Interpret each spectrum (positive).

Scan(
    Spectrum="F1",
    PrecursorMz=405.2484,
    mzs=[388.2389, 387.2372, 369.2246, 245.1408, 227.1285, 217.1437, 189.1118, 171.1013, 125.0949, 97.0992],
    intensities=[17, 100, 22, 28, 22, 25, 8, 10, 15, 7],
    ann=["", "C20H35O7+ (H2O lost)", "", "", "", "C11H21O4+", "C9H17O4+", "C9H15O3+", "C8H13O+", ""]
)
Tentative composition C20H37O8+. This scan alone may not settle the call. Eluted at 4.0 min.

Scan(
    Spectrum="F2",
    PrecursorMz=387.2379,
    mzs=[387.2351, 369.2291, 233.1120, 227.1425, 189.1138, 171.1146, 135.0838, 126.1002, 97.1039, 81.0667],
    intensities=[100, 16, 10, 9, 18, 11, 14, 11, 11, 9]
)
Tentative composition C20H35O7+. This scan alone may not settle the call. Eluted at 4.0 min.

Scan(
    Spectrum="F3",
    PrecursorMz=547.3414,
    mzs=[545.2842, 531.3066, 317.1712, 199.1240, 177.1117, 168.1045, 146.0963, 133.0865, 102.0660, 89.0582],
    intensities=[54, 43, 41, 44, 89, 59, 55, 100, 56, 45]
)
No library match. No formula scored well. Fragments with one fitting formula: 146.0963 C10H12N+, 102.0660 C3H8N3O+. Eluted at 4.1 min.

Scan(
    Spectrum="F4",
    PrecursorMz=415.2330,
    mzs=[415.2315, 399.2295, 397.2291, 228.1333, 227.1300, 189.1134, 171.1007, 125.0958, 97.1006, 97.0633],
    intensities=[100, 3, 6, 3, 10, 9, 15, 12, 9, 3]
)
Tentative composition C21H35O8+. Possibly formed in the source. Eluted at 4.1 min.

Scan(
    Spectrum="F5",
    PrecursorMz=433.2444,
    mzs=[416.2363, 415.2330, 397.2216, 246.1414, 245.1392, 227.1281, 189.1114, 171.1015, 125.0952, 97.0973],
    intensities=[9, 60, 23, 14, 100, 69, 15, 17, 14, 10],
    ann=["", "C21H35O8+ (H2O lost)", "C21H33O7+ (2 H2O lost)", "", "", "C12H19O4+", "C9H17O4+", "C9H15O3+", "C8H13O+", ""]
)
Tentative composition C21H37O9+. This scan alone may not settle the call. Eluted at 4.1 min.

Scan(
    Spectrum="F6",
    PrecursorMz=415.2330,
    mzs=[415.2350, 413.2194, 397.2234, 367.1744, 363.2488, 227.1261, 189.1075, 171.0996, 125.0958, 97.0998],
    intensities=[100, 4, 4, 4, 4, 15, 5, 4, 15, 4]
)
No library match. Ranked ion formulas (unconfirmed): C22H31N4O4+ (60% of fragment height). Fragments with one fitting formula: 125.0958 C8H13O+. Eluted at 4.1 min.

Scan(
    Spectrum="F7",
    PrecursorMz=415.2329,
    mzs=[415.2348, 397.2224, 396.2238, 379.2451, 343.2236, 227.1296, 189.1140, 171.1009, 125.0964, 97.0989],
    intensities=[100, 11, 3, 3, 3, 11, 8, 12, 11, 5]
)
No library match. Ranked ion formulas (unconfirmed): C22H31N4O4+ (60% of fragment height). Neutral losses: H2O to 397.2224. Fragments with one fitting formula: 125.0964 C8H13O+. Eluted at 4.2 min.

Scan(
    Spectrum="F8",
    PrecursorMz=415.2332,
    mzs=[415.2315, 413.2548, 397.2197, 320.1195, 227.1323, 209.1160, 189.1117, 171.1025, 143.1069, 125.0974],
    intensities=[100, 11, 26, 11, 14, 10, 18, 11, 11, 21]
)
Tentative composition C21H35O8+. This scan alone may not settle the call. Eluted at 4.2 min.

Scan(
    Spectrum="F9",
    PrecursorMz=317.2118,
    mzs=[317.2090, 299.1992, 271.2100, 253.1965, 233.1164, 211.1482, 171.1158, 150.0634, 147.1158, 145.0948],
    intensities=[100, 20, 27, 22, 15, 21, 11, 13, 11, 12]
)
Ion C20H29O3+, likely [M+H]+ of C20H28O3; structure open. Eluted at 4.3 min.

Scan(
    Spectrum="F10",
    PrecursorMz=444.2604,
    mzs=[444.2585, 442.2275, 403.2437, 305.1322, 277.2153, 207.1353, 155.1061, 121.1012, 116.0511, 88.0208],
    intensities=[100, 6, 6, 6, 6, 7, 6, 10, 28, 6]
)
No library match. No formula scored well. Fragments with one fitting formula: 121.1012 C9H13+. Eluted at 4.3 min.

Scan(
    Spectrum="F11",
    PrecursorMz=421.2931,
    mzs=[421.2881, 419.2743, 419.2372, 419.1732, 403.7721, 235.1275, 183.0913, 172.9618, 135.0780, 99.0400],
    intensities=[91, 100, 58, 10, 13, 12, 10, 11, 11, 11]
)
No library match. No formula scored well. Eluted at 4.3 min.

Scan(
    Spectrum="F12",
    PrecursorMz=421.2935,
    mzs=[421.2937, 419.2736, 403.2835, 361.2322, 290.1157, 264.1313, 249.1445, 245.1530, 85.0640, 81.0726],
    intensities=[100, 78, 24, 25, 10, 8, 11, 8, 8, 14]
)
Tentative composition C25H41O5+. This scan alone may not settle the call. Eluted at 4.3 min.

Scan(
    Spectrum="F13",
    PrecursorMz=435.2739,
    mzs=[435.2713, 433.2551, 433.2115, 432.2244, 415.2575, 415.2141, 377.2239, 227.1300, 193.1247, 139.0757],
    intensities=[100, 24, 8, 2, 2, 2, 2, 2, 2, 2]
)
Tentative composition C23H40NaO6+. This scan alone may not settle the call. Eluted at 4.4 min.

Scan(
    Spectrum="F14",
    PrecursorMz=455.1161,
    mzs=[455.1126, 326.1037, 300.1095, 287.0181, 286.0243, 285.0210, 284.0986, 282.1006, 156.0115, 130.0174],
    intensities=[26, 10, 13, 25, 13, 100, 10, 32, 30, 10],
    ann=["precursor", "", "C13H19ClN3O3+", "C9H8ClN4O5+", "", "C10H10ClN4O2S+", "C13H19ClN3S+", "C13H17ClN3O2+", "C6H6NO2S+", ""]
)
Ion C19H24ClN4O5S+, likely [M+H]+ of C19H23ClN4O5S; structure open. Eluted at 4.4 min.
Candidates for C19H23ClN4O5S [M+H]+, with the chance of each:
- O=C(O)CCCCCCCC(=O)Nc1ccc(S(=O)(=O)Nc2ccc(Cl)nn2)cc1 (in silico) (0.18)
- other (0.82)

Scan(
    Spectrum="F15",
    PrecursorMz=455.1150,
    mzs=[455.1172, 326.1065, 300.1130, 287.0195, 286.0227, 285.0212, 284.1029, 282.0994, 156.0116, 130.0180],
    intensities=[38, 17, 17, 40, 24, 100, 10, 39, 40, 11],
    ann=["precursor", "C15H20NO5S+", "", "C6H12ClN4O5S+", "", "C10H10ClN4O2S+", "", "C13H17ClN3O2+", "C6H6NO2S+", ""]
)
Ion C19H24ClN4O5S+, likely [M+H]+ of C19H23ClN4O5S; structure open. Eluted at 4.4 min.
Candidates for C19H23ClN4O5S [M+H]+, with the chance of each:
- O=C(O)CCCCCCCC(=O)Nc1ccc(S(=O)(=O)Nc2ccc(Cl)nn2)cc1 (in silico) (0.18)
- other (0.82)

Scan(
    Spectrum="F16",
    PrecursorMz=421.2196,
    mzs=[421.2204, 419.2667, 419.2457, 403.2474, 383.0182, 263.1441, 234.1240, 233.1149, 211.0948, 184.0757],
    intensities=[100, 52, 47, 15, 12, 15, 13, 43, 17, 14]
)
Tentative composition C21H34NaO7+. Eluted at 4.4 min.

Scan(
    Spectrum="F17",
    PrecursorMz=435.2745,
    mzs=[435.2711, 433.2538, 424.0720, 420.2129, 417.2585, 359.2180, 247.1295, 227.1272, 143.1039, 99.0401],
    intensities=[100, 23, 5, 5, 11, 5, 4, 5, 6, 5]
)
Tentative composition C25H39O6+. This scan alone may not settle the call. Eluted at 4.5 min.

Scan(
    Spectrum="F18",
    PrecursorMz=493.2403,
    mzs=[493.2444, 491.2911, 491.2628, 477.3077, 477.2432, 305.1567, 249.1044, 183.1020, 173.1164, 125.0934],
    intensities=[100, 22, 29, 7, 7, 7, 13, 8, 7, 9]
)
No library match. No formula scored well. Eluted at 4.5 min.

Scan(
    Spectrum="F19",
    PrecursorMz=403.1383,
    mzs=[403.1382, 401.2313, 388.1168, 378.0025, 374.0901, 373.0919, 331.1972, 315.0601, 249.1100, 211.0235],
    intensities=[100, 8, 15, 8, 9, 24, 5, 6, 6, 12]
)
Ion C21H23O8+, likely [M+H]+ of C21H22O8; structure open. Eluted at 4.5 min.

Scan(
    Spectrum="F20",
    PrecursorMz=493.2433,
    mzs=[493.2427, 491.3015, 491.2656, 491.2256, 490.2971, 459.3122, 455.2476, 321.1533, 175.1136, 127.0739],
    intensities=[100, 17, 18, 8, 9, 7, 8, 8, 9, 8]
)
Tentative composition C24H38NaO9+. This ion alone may not settle the call. Eluted at 4.6 min.

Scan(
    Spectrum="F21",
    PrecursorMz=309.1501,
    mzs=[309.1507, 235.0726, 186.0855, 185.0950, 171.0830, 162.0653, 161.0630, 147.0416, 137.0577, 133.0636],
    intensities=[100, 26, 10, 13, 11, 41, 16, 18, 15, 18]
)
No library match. No formula scored well. Eluted at 4.6 min.

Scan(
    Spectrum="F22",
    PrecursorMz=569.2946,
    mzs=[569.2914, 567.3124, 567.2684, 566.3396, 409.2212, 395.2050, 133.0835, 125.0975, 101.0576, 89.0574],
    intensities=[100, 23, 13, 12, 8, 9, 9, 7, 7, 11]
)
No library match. No formula scored well. Eluted at 4.6 min.

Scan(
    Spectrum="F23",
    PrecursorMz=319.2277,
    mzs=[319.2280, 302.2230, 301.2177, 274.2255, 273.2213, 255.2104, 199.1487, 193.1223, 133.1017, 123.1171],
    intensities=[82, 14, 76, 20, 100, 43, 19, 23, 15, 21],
    ann=["precursor", "", "", "", "C19H29O+ (CH2O2 lost)", "C19H27+ (CH2O2 + H2O lost)", "C15H19+", "C12H17O2+", "C10H13+", "C9H15+"]
)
Ion C20H31O3+, likely [M+H]+ of C20H30O3; structure open. Class: Prenol lipids. Eluted at 4.6 min.
Candidates, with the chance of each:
- Isosteviol, CC12CCC3C(CCC4C(C)(C(=O)O)CCCC34C)(CC1=O)C2 as [M+H]+ (0.12)
- Steviol, C=C1CC23CCC4C(C)(C(=O)O)CCCC4(C)C2CCC1(O)C3 as [M+H]+ (0.09)
- C=C1CCC2C(C)(C(=O)O)CCCC2(C)C1CCC(=CCO)CO as [M+H-H2O]+ (0.07)
- CC(C)C1=CC2(O)CCC3C(C)(C)CCCC34C(=O)OC24CC1 as [M+H]+ (0.05)
- other (0.67)

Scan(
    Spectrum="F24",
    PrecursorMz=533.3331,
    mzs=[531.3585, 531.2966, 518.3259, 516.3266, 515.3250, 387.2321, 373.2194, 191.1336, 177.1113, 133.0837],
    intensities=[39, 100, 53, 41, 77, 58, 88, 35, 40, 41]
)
Tentative composition C27H49O10+. This scan alone may not settle the call. Eluted at 4.7 min.

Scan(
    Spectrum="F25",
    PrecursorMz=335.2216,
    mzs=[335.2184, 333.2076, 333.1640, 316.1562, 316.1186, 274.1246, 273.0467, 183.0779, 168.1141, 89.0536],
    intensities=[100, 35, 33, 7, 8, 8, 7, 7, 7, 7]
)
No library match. No formula scored well. Eluted at 4.7 min.

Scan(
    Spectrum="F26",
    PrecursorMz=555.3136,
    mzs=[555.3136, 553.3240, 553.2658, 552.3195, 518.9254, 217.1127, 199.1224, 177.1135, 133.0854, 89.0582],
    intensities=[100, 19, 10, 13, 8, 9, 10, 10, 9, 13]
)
Tentative composition C27H48NaO10+. This ion alone may not settle the call. Eluted at 4.7 min.

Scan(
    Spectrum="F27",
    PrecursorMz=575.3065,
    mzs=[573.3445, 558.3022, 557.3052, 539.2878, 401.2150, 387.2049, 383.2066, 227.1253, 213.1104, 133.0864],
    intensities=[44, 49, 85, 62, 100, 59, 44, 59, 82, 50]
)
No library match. No formula scored well. Fragments with one fitting formula: 133.0864 C6H13O3+. Possible markers: 133.0864 (polyethylene glycol unit). Eluted at 4.7 min.

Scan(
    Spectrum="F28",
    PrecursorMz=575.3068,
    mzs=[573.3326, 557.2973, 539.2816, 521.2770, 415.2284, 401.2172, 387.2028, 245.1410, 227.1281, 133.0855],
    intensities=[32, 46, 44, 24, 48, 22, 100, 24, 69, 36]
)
Tentative composition C28H47O12+. This scan alone may not settle the call. Eluted at 4.7 min.

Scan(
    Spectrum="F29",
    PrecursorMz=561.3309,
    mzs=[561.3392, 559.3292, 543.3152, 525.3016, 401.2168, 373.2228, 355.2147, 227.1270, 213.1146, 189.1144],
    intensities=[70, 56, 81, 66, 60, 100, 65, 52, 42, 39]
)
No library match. No formula scored well. Eluted at 4.8 min.

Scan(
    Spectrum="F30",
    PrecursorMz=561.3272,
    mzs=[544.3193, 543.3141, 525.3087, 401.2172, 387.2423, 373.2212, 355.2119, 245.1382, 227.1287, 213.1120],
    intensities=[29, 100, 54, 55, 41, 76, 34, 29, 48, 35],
    ann=["", "C28H47O10+ (H2O lost)", "", "C20H33O8+", "", "C19H33O7+", "C19H31O6+", "C12H21O5+", "", "C11H17O4+"]
)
Tentative composition C28H49O11+. Eluted at 4.8 min.

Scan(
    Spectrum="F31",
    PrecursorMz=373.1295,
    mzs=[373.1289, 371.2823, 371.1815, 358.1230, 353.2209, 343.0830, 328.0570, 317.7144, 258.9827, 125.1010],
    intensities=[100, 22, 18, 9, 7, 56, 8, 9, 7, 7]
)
Ion formula C20H21O7+; adduct and structure open. This scan alone may not settle the call. Eluted at 4.8 min.

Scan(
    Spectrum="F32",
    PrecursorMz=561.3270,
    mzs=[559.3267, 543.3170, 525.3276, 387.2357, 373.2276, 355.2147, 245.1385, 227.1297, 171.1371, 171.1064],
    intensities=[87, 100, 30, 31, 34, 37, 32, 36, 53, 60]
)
Tentative composition C28H49O11+. Eluted at 4.8 min.

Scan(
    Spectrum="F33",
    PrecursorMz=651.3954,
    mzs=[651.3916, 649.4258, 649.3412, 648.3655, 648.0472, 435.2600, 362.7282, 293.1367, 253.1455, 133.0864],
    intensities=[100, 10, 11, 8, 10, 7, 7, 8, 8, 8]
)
Tentative composition C36H59O8S+. This scan alone may not settle the call. Eluted at 4.8 min.

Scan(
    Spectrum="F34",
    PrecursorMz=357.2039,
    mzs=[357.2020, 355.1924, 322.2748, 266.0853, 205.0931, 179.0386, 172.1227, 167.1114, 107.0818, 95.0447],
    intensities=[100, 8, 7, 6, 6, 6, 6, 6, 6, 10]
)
Tentative composition C20H30NaO4+. This scan alone may not settle the call. Eluted at 4.9 min.
